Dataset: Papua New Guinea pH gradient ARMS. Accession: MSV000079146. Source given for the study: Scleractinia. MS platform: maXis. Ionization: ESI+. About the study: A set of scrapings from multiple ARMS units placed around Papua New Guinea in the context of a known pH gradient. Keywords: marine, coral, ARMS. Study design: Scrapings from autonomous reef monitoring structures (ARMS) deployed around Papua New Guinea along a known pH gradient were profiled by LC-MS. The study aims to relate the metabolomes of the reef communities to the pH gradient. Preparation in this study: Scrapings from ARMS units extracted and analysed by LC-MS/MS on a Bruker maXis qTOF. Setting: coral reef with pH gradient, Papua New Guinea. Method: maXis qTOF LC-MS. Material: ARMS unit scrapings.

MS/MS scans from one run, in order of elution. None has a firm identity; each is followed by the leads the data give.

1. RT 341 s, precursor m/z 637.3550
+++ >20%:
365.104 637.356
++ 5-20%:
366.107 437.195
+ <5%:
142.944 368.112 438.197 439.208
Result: Tentative composition C32H54NaO11+. Confidence 0.59.
Peak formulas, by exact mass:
  437.195 C17H34NaO11+
  637.356 precursor

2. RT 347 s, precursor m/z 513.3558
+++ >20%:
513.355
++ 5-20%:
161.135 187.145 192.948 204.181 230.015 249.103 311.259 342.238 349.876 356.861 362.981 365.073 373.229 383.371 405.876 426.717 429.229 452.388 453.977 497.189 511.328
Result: Tentative composition C30H50NaO5+. Much of the strong signal is not assigned to this ion.

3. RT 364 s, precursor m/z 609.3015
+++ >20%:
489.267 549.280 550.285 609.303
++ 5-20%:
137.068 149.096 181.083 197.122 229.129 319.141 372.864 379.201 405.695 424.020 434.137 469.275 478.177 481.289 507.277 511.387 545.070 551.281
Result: Tentative composition C33H46NaO9+. A better scan would help confirm this. Confidence 0.73.
Peak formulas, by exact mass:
  149.096 C10H13O+
  181.083 C8H14NaO3+
  489.267 C31H37O5+ loss of C2H9NaO4
  507.277 C31H39O6+ loss of C2H7NaO3
  549.280 C31H42NaO7+ loss of C2H4O2
  609.303 precursor

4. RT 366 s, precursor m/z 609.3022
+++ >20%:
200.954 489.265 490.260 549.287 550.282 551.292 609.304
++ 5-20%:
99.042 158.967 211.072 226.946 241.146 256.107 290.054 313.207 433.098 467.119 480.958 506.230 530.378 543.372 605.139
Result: Tentative composition C33H46NaO9+. A better scan would help confirm this.

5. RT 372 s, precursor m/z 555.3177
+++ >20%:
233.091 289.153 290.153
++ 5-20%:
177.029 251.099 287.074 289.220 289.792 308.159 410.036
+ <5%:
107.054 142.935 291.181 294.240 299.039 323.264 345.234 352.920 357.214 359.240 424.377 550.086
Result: Composition C24H54NaO8P2+; not identified further. A better scan would help confirm this. Confidence 0.96.
Peak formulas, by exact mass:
  345.234 C15H39O4P2+

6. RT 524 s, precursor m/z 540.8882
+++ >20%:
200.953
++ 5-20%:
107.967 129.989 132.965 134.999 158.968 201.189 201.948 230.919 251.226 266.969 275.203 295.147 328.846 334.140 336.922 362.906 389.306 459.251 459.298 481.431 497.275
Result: Reads as inorganic or metal-containing ion. A better scan would help confirm this. Confidence 0.59.

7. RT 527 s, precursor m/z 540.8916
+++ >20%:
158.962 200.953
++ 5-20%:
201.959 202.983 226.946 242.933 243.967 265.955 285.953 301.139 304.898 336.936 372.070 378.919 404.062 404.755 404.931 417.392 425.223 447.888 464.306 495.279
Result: Reads as inorganic or metal-containing ion. A better scan would help confirm this. Confidence 0.69.

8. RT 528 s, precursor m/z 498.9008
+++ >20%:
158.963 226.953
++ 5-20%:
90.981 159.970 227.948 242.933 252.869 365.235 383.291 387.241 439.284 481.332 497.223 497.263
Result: Reads as inorganic or metal-containing ion. Confidence 0.80.

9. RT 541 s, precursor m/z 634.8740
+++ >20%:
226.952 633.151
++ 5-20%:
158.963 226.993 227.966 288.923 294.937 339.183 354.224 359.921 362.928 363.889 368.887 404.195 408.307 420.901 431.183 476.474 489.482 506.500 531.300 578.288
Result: Reads as inorganic or metal-containing ion. A better scan would help confirm this. Confidence 0.77.

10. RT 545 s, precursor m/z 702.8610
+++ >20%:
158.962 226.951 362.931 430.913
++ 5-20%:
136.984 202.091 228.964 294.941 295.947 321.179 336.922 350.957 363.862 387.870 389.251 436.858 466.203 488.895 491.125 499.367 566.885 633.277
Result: Reads as salt cluster ion (C7H14O21P2Na9+). A better scan would help confirm this. Confidence 0.80.

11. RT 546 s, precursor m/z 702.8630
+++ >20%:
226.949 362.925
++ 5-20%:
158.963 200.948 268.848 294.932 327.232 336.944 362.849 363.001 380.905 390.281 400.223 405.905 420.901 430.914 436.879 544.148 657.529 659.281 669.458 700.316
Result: Reads as salt cluster ion (C7H14O21P2Na9+). A better scan would help confirm this. Confidence 0.79.

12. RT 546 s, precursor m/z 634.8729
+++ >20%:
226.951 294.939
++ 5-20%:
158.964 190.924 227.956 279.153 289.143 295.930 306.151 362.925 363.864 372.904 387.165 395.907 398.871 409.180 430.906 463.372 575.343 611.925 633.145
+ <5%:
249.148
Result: Reads as inorganic or metal-containing ion. A better scan would help confirm this. Confidence 0.76.

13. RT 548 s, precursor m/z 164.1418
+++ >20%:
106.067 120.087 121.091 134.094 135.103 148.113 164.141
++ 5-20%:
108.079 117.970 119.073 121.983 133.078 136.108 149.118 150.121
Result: C11H18N+; most likely C11H17N as [M+H]+. No structure assigned.

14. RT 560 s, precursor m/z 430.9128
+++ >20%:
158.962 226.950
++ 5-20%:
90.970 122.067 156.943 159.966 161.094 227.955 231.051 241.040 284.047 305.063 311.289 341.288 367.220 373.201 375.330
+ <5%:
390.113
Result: Reads as inorganic or metal-containing ion. A better scan would help confirm this. Confidence 0.74.

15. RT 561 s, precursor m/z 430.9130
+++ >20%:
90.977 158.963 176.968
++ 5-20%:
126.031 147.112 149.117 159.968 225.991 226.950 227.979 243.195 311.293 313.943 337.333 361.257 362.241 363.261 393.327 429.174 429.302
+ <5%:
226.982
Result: Reads as inorganic or metal-containing ion. A better scan would help confirm this. Confidence 0.75.

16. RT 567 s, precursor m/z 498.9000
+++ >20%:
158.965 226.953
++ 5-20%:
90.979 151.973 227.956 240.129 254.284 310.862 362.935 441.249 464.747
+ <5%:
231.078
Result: Reads as inorganic or metal-containing ion. Confidence 0.80.

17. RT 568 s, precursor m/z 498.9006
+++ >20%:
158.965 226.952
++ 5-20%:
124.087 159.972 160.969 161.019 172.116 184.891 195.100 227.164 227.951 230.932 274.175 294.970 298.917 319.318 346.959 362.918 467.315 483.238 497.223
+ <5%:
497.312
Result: Reads as inorganic or metal-containing ion. A better scan would help confirm this. Confidence 0.78.

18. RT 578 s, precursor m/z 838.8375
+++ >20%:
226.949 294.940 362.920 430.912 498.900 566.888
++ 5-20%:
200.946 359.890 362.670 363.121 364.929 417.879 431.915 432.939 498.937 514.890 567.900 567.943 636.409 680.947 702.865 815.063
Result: Reads as salt cluster ion (C12H12O24Na13+). A better scan would help confirm this. Confidence 0.68.

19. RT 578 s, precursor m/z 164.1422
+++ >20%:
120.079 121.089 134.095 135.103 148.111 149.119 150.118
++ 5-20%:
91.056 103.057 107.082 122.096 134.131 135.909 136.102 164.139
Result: C11H18N+; most likely C11H17N as [M+H]+. No structure assigned. Confidence 0.88.
Peak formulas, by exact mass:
  120.079 C8H10N+ loss of C3H8
  122.096 C8H12N+ loss of C3H6
  134.095 C9H12N+ loss of C2H6
  148.111 C10H14N+ loss of CH4

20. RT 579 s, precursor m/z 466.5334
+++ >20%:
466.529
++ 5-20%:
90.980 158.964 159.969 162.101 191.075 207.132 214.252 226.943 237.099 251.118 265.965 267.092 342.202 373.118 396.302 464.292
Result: Tentative composition C32H68N+. A better scan would help confirm this.

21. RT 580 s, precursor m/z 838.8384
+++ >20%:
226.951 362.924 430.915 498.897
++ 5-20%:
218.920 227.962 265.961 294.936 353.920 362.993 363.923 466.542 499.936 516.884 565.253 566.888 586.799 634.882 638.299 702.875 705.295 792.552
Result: Reads as salt cluster ion (C12H12O24Na13+). A better scan would help confirm this. Confidence 0.65.

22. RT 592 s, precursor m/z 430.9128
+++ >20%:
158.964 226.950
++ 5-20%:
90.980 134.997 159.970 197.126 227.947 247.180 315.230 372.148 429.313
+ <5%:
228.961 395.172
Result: Reads as salt cluster ion (C6O6F9Na4+). Confidence 0.89.
